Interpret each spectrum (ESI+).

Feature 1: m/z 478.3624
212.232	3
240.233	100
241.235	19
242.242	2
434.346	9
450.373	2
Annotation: Candidate ion formulas, none certain: C27H48N3O4+ (score 0.10, explains 65%). Observed at 6.0 min.

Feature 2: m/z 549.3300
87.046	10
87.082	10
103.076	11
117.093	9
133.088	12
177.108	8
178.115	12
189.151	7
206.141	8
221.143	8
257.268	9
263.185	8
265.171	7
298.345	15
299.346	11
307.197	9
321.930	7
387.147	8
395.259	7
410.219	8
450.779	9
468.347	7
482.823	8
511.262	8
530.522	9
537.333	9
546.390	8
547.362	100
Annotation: Fragments with one fitting formula: 87.082 C5H11O+, 87.046 C4H7O2+. Observed at 7.1 min.

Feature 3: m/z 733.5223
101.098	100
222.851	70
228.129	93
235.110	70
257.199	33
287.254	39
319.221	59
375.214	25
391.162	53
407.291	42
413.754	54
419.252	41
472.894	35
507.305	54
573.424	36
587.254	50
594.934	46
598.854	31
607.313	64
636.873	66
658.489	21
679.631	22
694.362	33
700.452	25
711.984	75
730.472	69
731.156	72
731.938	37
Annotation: Neutral losses: C2H5NO2 to 658.489. Fragments with one fitting formula: 101.098 C6H13O+. Observed at 8.2 min.

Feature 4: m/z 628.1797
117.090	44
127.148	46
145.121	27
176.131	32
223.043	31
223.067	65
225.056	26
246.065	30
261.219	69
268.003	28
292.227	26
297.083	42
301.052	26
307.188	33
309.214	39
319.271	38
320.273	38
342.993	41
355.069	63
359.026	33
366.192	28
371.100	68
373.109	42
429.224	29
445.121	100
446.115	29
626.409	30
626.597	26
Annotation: Best ion formula, uncertain: C27H34NO16+. This scan alone may not settle the call. (p = 0.75). Observed at 8.3 min.
Peak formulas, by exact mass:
  117.090 = C6H13O2+
  127.148 = C9H19+
  145.121 = C8H17O2+
  223.043 = C7H11O8+
  225.056 = C14H9O3+
  261.219 = C18H29O+
  297.083 = C10H17O10+
  307.188 = C18H27O4+
  342.993 = C12H7O12+
  359.026 = C13H11O12+
  366.192 = C19H28NO6+
  373.109 = C16H21O10+
  446.115 = C14H24NO15+

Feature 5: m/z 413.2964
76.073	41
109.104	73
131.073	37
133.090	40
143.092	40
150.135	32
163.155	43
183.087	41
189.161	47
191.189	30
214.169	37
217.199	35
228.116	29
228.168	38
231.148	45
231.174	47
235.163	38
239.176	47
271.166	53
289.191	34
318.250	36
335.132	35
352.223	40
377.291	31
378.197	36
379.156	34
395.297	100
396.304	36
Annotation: Fragments with one fitting formula: 163.155 C6H19N4O+. Observed at 5.4 min.

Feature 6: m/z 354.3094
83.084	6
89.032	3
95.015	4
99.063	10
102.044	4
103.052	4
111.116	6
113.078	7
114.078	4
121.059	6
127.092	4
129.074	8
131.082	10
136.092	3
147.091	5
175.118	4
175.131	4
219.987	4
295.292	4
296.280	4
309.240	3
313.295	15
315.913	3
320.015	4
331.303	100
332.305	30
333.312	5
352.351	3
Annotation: Fragments with one fitting formula: 111.116 C8H15+, 83.084 C6H11+. Observed at 8.3 min.

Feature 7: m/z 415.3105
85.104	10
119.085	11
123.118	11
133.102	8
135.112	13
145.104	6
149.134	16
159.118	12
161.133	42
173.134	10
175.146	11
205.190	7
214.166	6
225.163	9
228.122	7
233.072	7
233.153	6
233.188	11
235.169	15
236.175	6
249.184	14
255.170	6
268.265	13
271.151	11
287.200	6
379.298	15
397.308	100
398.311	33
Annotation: Fragments with one fitting formula: 149.134 C11H17+, 123.118 C9H15+. Observed at 6.4 min.

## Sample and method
Sample origin: Homo sapiens
MS platform: maXis
Preparation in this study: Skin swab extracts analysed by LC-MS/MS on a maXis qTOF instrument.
This injection: material: skin swab extract
Title: skin swabs
Tags: skin swabs, lesions
